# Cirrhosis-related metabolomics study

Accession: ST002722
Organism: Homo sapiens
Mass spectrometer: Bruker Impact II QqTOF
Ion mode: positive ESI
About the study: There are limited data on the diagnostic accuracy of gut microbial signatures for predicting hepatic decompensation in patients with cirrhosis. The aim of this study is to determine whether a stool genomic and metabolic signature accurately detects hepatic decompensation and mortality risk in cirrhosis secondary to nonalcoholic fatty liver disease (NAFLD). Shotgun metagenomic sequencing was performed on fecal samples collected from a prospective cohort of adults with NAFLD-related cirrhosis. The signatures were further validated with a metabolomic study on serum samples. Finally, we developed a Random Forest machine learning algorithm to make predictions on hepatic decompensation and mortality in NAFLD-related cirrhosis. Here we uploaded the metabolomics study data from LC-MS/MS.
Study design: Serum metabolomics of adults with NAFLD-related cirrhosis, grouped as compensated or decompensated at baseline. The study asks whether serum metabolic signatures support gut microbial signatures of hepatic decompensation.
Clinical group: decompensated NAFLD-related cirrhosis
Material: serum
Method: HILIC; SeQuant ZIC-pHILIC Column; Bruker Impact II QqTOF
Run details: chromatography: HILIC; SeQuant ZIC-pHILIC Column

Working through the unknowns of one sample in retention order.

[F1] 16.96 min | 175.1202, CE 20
m/z:70.0652, abundance:100, annotation:C4H8N+
m/z:71.0488, abundance:2
m/z:71.0686, abundance:5
m/z:72.0806, abundance:5, annotation:C4H10N+
m/z:112.0878, abundance:3
m/z:116.0708, abundance:28, annotation:C5H10NO2+ loss of CH5N3
m/z:130.0983, abundance:12, annotation:C5H12N3O+ loss of CH3NO
m/z:158.0931, abundance:5, annotation:C6H12N3O2+ loss of NH3
m/z:175.1199, abundance:24, annotation:C6H15N4O2+ precursor
What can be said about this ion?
[M+H]+ of C6H14N4O2, probably Arginine, NC(N)=NCCCC(N)C(=O)O. Class: Carboxylic acids and derivatives.
Possible structures for C6H14N4O2 [M+H]+ (probability): Arginine, NC(N)=NCCCC(N)C(=O)O 85%; not listed 15%

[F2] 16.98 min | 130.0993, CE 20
m/z:70.0648, abundance:100, annotation:C4H8N+ loss of CH4N2O
m/z:116.0706, abundance:19
Best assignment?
Ion formula C5H12N3O+; adduct and structure open.

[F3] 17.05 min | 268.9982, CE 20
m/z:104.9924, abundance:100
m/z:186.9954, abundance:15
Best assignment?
Likely salt cluster ion: C6H9O6Na4+.

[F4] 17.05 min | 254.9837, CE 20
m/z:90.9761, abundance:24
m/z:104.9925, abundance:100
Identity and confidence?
Likely salt cluster ion: C5H7O6Na4+.

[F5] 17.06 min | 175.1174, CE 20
m/z:70.0650, abundance:100, annotation:C4H8N+
m/z:71.0497, abundance:3
m/z:71.0684, abundance:4
m/z:72.0805, abundance:5, annotation:C4H10N+
m/z:112.0875, abundance:4
m/z:116.0707, abundance:24, annotation:C5H10NO2+ loss of CH5N3
m/z:130.0978, abundance:10, annotation:C5H12N3O+ loss of CH3NO
m/z:158.0925, abundance:5, annotation:C6H12N3O2+ loss of NH3
m/z:175.1195, abundance:21, annotation:C6H15N4O2+ precursor
Identity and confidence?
[M+H]+ of C6H14N4O2, probably Arginine, NC(N)=NCCCC(N)C(=O)O. Class: Carboxylic acids and derivatives.
Possible structures for C6H14N4O2 [M+H]+ (probability): Arginine, NC(N)=NCCCC(N)C(=O)O 85%; not listed 15%

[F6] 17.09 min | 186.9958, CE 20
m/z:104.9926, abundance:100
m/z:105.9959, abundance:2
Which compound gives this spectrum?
Likely salt cluster ion: C4H6O4Na3+. This scan alone may not settle the call.

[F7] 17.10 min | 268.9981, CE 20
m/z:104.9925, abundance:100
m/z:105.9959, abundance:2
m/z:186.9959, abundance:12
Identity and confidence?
Likely salt cluster ion: C6H9O6Na4+.

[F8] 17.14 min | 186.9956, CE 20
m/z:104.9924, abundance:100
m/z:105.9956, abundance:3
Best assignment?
Likely salt cluster ion: C4H6O4Na3+. This scan alone may not settle the call.

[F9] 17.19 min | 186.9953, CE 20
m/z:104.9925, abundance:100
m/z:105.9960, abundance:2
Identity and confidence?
Likely salt cluster ion: C4H6O4Na3+. This scan alone may not settle the call.

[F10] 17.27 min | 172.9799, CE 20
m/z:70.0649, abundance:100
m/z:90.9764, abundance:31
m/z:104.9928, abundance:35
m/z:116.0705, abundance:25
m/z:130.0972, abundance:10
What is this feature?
Likely salt cluster ion: C3H4O4Na3+. This scan alone may not settle the call.

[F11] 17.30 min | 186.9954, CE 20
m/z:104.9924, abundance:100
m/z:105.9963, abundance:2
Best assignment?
Likely salt cluster ion: C4H6O4Na3+. This scan alone may not settle the call.

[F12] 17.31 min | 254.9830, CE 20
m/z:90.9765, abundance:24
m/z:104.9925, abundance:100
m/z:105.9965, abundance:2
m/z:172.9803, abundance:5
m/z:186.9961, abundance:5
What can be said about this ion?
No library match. Formula candidates: C5H8N2O6PS+, score 0.18.

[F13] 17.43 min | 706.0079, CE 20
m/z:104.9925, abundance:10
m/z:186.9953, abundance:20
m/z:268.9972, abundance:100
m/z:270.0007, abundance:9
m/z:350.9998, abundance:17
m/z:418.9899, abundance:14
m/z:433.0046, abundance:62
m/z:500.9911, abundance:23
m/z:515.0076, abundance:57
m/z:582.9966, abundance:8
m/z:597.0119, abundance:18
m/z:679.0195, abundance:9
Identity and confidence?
Likely multiply charged ion. This ion alone may not settle the call.

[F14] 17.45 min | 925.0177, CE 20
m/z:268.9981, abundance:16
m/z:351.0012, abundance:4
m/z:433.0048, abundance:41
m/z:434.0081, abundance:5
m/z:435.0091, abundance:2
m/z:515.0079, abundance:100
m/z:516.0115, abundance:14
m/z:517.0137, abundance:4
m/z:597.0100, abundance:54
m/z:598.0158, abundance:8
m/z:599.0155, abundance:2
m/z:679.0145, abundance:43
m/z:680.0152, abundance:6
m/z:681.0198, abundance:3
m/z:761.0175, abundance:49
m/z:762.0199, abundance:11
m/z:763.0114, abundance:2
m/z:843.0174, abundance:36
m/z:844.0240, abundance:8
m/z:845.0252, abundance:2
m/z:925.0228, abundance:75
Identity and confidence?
Likely salt cluster ion: C22H33O22Na12+.

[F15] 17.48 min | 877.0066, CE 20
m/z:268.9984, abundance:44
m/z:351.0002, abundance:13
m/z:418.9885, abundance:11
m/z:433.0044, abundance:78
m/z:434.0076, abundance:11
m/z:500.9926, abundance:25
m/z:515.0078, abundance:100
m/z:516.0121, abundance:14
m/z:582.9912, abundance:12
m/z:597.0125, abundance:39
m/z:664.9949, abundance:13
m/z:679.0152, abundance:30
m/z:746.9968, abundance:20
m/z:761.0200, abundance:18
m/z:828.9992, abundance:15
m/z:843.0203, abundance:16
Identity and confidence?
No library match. No confident formula. Mass differences fit H2S to 843.0203, CH4S to 828.9992.
